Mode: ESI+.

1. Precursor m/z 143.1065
strong (>30%): 69.0703 [C5H9+ loss of C3H6O2] 83.0857 [C6H11+ loss of C2H4O2] 55.0548 [C4H7+ loss of C4H8O2] 71.0859 [C5H11+ loss of C3H4O2] 97.1013 [C7H13+ loss of CH2O2] 114.0915 97.0648 [C6H9O+ loss of C2H6O] 143.1070 [C8H15O2+ (precursor)] 125.0962 71.0494 [C4H7O+ loss of C4H8O] 107.0855 [C8H11+ loss of 2 H2O]
medium (5-30%): 85.0649 [C5H9O+ loss of C3H6O] 69.0338 [C4H5O+ loss of C4H10O] 57.0704 [C4H9+ loss of C4H6O2] 73.0287 [C3H5O2+ loss of C5H10] 83.0493 [C5H7O+ loss of C3H8O] 81.0700 [C6H9+ loss of C2H6O2] 96.0808 98.0712 79.0545 [C6H7+ loss of C2H8O2] 115.0389 73.0650 [C4H9O+ loss of C4H6O] 72.0810 125.0596 55.0185 [C3H3O+ loss of C5H12O] 97.0284 85.0284 [C4H5O2+ loss of C4H10] 72.0891 87.0443 [C4H7O2+ loss of C4H8]
weak (<5%): 98.0607 125.0232 115.0946 59.0498 57.0340 99.0801 98.1053
Call: Likely formula C8H14O2 ([M+H]+, ion C8H15O2+). tR 0.4 min.
Chance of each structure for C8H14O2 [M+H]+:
- CCCC1CCCC(=O)O1: 10%
- other: 90%

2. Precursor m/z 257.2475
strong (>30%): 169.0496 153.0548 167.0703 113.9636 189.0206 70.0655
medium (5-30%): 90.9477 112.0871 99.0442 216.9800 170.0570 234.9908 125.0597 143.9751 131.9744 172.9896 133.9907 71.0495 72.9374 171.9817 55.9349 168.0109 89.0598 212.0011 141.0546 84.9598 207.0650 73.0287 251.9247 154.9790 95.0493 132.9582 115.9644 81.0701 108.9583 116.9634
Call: Low-mass fragments fit 89.0598 C4H9O2+, 73.0287 C3H5O2+, 71.0495 C4H7O+. tR 0.5 min.

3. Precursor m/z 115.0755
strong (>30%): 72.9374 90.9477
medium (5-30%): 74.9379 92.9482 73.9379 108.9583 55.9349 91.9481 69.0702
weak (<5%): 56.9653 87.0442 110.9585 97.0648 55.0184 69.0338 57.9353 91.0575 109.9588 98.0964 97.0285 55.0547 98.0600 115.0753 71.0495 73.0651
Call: Likely formula C6H10O2 ([M+H]+, ion C6H11O2+). Some main peaks are unassigned, so the spectrum may be mixed. tR 0.5 min.

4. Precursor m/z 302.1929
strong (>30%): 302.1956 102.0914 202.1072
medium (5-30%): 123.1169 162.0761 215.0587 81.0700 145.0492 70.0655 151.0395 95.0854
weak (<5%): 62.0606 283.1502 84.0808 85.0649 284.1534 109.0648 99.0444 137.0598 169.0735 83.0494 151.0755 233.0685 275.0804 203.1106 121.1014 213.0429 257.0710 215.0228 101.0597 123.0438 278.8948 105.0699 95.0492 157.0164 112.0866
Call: Low-mass fragments fit 123.1169 C9H15+, 102.0914 C5H12NO+, 95.0854 C7H11+, 84.0808 C5H10N+, 81.0700 C6H9+, 70.0655 C4H8N+, 62.0606 C2H8NO+. tR 0.6 min.

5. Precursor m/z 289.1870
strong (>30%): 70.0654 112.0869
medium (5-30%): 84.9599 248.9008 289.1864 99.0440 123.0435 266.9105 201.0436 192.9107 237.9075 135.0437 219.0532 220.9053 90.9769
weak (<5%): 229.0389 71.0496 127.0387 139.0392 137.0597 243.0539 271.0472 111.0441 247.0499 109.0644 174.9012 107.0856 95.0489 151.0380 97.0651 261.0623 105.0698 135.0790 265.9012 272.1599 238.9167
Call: Ranked ion formulas (unconfirmed): C12H25N4O4+ 0.62. The first would be C12H24N4O4 as [M+H]+. Assuming C12H25N4O4+: peaks explained: 135.0437 C8H7O2+, 123.0435 C7H7O2+, 112.0869 C5H10N3+, 99.0440 C5H7O2+, 71.0496 C4H7O+, 70.0654 C4H8N+. tR 0.7 min.

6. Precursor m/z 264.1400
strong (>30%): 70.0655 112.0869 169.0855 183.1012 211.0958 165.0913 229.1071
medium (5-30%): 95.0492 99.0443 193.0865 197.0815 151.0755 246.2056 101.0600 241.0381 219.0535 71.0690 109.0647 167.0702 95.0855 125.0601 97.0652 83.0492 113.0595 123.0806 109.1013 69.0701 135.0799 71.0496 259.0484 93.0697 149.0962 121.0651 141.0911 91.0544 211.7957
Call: Ion formula probably C9H23NNaO6+. This ion alone may not settle the call. tR 0.7 min.

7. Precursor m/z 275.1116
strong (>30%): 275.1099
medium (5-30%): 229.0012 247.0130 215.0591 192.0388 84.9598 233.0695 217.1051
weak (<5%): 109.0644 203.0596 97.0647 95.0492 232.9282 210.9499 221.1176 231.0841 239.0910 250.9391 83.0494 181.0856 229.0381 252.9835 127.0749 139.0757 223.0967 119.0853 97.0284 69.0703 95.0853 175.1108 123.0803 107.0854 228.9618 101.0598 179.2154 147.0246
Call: Losses from the precursor: 2 H2O to 239.0910, C6H12O6 to 95.0492. Low-mass fragments fit 119.0853 C9H11+, 107.0854 C8H11+, 101.0598 C5H9O2+, 97.0284 C5H5O2+, 95.0853 C7H11+, 95.0492 C6H7O+, 83.0494 C5H7O+, 69.0703 C5H9+. tR 0.7 min.

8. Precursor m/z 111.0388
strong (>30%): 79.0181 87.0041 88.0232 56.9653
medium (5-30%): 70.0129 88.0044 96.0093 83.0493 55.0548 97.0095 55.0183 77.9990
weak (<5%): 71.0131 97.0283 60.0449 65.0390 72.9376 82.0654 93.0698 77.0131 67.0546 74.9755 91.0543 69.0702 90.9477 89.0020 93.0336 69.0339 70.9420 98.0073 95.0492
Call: No confident match or formula. tR 0.8 min.

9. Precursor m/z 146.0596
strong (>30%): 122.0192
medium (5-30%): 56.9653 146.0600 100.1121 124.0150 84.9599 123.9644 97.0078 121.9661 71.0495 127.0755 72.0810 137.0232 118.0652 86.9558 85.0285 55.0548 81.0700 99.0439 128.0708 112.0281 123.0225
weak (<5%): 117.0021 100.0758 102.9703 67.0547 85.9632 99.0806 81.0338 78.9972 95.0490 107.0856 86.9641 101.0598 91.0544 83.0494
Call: Ion formula probably C9H8NO+. This scan alone may not settle the call. Some main peaks are unassigned, so the spectrum may be mixed. tR 0.9 min.

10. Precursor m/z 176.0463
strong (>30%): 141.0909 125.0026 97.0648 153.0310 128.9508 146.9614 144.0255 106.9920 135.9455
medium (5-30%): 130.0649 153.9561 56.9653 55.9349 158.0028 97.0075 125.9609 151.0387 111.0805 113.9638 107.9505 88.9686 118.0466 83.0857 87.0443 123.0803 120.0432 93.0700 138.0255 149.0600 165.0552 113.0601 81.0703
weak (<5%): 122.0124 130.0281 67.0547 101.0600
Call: Low-mass fragments fit 113.0601 C6H9O2+, 111.0805 C7H11O+, 97.0648 C6H9O+, 93.0700 C7H9+, 87.0443 C4H7O2+, 83.0857 C6H11+, 81.0703 C6H9+. tR 0.9 min.

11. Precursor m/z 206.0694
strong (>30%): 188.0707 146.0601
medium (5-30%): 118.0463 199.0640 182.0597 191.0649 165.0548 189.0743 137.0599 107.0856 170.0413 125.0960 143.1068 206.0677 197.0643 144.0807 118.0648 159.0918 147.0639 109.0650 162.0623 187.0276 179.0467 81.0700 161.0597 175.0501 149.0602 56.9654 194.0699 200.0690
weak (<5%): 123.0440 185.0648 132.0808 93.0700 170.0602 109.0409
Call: Likely calcium adduct ion: CaC6H16NO4+. tR 1.0 min.

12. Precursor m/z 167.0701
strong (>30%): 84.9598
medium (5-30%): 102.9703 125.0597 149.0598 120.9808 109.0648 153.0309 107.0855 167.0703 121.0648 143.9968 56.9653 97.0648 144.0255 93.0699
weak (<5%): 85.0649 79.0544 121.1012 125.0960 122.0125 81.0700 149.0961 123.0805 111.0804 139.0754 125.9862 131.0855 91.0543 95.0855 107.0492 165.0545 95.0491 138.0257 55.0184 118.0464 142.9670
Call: Composition C9H11O3+; not identified further. Some main peaks are unassigned, so the spectrum may be mixed. tR 1.0 min.

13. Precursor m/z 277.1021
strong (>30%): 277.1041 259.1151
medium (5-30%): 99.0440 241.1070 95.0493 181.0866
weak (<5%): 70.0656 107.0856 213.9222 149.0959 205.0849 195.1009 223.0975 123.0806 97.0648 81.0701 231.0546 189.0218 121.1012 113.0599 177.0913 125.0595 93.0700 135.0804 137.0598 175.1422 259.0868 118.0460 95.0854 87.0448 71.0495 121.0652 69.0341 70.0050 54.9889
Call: Low-mass fragments fit 95.0493 C6H7O+, 70.0656 C4H8N+. tR 1.0 min.

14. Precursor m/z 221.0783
strong (>30%): 221.0773 [C10H14NaO4+ (precursor)] 90.9766
medium (5-30%): 175.0274 123.0418 [C5H8NaO2+ loss of C5H6O2] 181.0834 95.0853 [C7H11+] 58.0655 143.0700 [C7H11O3+ loss of C3H3NaO] 56.9652 178.1227 193.0380 81.0701 [C6H9+] 97.0648 [C6H9O+] 185.1162 125.0592 [C7H9O2+ loss of C3H5NaO2] 83.0492 [C5H7O+] 124.0755 85.0647 [C5H9O+] 179.0694 [C10H11O3+ loss of H3NaO] 119.0492 [C8H7O+] 95.0491 [C6H7O+] 125.0965
weak (<5%): 167.1064 119.0855 [C9H11+] 181.0499 203.0678 [C10H12NaO3+ loss of H2O] 107.0856 [C8H11+] 93.0699 [C7H9+] 123.0805 133.1012 91.0539 [C7H7+] 157.0167 161.0956 129.0544 [C6H9O3+ loss of C4H5NaO] 84.9598 121.0647 [C8H9O+]
Call: Likely formula C10H14O4 ([M+Na]+, ion C10H14NaO4+). This ion alone may not settle the call. tR 1.1 min.

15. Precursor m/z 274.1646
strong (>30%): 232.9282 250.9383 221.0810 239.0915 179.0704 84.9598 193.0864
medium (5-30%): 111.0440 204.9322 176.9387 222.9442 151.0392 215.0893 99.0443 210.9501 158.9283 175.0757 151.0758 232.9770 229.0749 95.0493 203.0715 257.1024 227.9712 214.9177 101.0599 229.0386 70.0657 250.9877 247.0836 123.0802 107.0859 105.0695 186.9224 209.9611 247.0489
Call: Ion formula probably C13H24NO5+. Some main peaks are unassigned, so the spectrum may be mixed. tR 1.2 min.

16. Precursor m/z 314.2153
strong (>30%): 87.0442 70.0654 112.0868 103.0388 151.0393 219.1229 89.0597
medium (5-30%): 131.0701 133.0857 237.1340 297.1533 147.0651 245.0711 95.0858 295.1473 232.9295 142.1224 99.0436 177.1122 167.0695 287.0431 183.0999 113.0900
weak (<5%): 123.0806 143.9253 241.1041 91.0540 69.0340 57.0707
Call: Low-mass fragments fit 112.0868 C5H10N3+, 103.0388 C4H7O3+, 95.0858 C7H11+, 89.0597 C4H9O2+, 87.0442 C4H7O2+, 70.0654 C4H8N+. tR 1.3 min.

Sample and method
Organism: Homo sapiens
Mass spectrometer: Q Exactive
Run details: extract: ethanol-water (9:1); material: anal region; clinical group: healthy; method: C18 positive ESI, Q Exactive
Title: Amerindians UrbanizationGradient
